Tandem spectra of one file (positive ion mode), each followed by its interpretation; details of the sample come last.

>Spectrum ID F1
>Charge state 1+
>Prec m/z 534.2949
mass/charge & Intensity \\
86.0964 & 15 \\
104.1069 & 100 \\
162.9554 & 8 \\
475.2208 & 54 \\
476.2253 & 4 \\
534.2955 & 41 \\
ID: Likely the lipid LPC 16:0 (C24H50NO7P, [M+K]+). Estimated probability 0.81. tR 8.6 min.
Assigned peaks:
86.0964 C5H12N+
104.1069 C5H14NO+
162.9554 C2H5KO4P+
475.2208 C21H41KO7P+ (loss of C3H9N)
534.2955 C24H50KNO7P+ precursor

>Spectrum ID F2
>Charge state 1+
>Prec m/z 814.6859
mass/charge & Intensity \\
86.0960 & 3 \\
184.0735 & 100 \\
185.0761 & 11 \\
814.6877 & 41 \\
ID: Likely the lipid SM 42:2;O2 (C47H93N2O6P, [M+H]+). What was isolated is the M+1 isotope of that ion. Estimated probability 0.83. tR 6.6 min.

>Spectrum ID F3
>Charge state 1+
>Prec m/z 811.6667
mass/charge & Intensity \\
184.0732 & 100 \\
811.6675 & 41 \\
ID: Lipid SM 42:3;O2 (C47H91N2O6P, [M+H]+); chains and positions are not fixed. A better scan would help confirm this. Estimated probability 0.90. tR 7.6 min.
Assigned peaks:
184.0732 C5H15NO4P+
811.6675 C47H92N2O6P+ precursor

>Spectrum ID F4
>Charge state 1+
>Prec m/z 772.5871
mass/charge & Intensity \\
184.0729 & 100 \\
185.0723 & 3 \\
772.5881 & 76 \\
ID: C43H83NO8P+; most likely C43H82NO8P as [M+H]+. No structure assigned. Likely class: Glycerophospholipids. A better scan would help confirm this. Estimated probability 0.81. tR 2.6 min.
Assigned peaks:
184.0729 C5H15NO4P+
772.5881 C43H83NO8P+ precursor

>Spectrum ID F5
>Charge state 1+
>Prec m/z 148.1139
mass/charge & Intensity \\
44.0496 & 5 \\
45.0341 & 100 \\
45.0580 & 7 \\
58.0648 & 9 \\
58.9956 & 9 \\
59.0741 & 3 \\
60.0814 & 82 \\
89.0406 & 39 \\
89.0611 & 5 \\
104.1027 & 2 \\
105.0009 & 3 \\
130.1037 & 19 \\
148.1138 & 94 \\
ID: Losses from the precursor: H2O to 130.1037, C3H9N to 89.0406. Small ions: 58.0648 C3H8N+, 44.0496 C2H6N+. No confident formula. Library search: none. tR 4.3 min.

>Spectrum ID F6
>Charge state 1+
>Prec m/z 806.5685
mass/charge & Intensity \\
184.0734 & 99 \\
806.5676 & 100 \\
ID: C46H81NO8P+; most likely C46H80NO8P as [M+H]+. No structure assigned. Estimated probability 0.94. tR 3.5 min.
Assigned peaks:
184.0734 C5H15NO4P+
806.5676 C46H81NO8P+ precursor

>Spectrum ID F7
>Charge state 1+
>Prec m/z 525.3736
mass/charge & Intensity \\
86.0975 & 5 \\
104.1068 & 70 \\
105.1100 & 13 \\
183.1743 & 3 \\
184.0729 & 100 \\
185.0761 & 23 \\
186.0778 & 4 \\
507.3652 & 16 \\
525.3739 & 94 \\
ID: The ion is C26H55NO7P+. What was isolated is the M+1 isotope of that ion. Estimated probability 0.98. tR 4.5 min.

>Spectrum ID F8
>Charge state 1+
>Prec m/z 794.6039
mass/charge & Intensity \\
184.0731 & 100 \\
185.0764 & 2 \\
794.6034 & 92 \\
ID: C46H85NO7P+; most likely C46H84NO7P as [M+H]+. No structure assigned. Estimated probability 0.88. tR 3.1 min.
Assigned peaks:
184.0731 C5H15NO4P+
794.6034 C46H85NO7P+ precursor

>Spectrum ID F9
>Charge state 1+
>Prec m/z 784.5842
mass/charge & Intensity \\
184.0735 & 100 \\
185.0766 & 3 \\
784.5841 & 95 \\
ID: C44H83NO8P+; most likely C44H82NO8P as [M+H]+. No structure assigned. Estimated probability 0.97. tR 2.8 min.
Assigned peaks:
184.0735 C5H15NO4P+
784.5841 C44H83NO8P+ precursor

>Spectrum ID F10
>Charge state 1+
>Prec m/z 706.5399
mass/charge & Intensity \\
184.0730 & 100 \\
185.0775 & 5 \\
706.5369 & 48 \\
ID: Likely the lipid PC 30:0 (C38H76NO8P, [M+H]+). Estimated probability 0.89. tR 4.0 min.
Assigned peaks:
184.0730 C5H15NO4P+
706.5369 C38H77NO8P+ precursor

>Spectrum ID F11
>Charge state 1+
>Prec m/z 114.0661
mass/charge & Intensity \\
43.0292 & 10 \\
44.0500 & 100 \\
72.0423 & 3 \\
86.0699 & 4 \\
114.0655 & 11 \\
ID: Likely Creatinine, CN1CC(=O)NC1=N or a close isomer (C4H7N3O, [M+H]+). Estimated probability 0.71. tR 3.4 min.
Possible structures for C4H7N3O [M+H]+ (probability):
0.35 Creatinine, CN1CC(=O)NC1=N
0.65 something else
Assigned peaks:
44.0500 C2H6N+ (loss of C2H2N2O)
114.0655 C4H8N3O+ precursor

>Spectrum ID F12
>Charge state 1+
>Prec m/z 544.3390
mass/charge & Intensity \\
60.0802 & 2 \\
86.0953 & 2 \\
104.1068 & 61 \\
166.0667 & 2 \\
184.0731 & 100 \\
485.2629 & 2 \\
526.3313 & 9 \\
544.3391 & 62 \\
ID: A weak lead: LPC 20:4, C28H50NO7P, [M+H]+. Estimated probability 0.60. tR 4.3 min.
Assigned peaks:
104.1068 C5H14NO+
184.0731 C5H15NO4P+
544.3391 C28H51NO7P+ precursor

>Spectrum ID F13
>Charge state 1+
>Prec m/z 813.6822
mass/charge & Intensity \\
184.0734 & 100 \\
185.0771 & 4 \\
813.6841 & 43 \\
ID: Likely the lipid SM 42:2;O2 (C47H93N2O6P, [M+H]+). Estimated probability 0.87. tR 8.0 min.
Assigned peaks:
184.0734 C5H15NO4P+
813.6841 C47H94N2O6P+ precursor

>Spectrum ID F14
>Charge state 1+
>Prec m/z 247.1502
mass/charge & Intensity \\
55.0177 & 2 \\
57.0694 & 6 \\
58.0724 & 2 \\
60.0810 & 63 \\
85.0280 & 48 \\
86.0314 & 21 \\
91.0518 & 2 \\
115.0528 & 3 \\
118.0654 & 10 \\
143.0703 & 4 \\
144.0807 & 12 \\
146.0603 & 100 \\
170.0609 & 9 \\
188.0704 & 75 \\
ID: Small ions: 57.0694 C4H9+. No confident formula. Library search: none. tR 6.4 min.

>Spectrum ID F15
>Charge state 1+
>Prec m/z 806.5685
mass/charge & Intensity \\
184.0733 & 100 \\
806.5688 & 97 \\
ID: C46H81NO8P+; most likely C46H80NO8P as [M+H]+. No structure assigned. Estimated probability 0.90. tR 2.4 min.
Assigned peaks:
184.0733 C5H15NO4P+
806.5688 C46H81NO8P+ precursor

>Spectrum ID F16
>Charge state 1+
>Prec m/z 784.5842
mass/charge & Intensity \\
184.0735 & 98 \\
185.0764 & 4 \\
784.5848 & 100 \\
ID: C44H83NO8P+; most likely C44H82NO8P as [M+H]+. No structure assigned. Estimated probability 0.97. tR 2.2 min.
Assigned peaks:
184.0735 C5H15NO4P+
784.5848 C44H83NO8P+ precursor

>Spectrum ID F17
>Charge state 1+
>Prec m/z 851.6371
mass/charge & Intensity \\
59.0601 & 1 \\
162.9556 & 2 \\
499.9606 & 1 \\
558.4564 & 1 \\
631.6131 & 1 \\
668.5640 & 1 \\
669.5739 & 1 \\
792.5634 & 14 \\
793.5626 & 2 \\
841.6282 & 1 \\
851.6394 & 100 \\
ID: Losses from the precursor: C3H9N to 792.5634. Small ions: 59.0601 C2H7N2+. No confident formula. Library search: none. tR 8.6 min.

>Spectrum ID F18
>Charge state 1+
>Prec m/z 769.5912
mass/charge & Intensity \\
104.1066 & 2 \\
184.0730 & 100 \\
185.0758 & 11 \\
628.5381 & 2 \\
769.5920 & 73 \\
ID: Likely the lipid PC O-36:4 (C44H82NO7P, [M+H]+). What was isolated is the M+1 isotope of that ion. Estimated probability 0.84. tR 3.3 min.

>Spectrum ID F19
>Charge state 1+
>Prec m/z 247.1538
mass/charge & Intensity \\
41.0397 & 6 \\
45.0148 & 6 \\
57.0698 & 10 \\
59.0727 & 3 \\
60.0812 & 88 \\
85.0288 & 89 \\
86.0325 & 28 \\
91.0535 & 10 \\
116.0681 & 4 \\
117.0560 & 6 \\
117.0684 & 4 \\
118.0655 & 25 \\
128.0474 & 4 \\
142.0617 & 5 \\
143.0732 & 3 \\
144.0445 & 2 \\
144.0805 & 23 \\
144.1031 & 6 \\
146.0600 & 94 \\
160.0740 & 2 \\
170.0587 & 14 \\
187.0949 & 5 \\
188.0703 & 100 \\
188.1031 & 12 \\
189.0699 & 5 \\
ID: Tentative composition C12H23O5+. This spectrum alone may not be enough to confirm it. Much of the strong signal is not assigned to this ion. tR 6.3 min.

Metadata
Organism: Homo sapiens
Instrument: 6545 Q-TOF LC/MS
Dose: 10 uL injection
Data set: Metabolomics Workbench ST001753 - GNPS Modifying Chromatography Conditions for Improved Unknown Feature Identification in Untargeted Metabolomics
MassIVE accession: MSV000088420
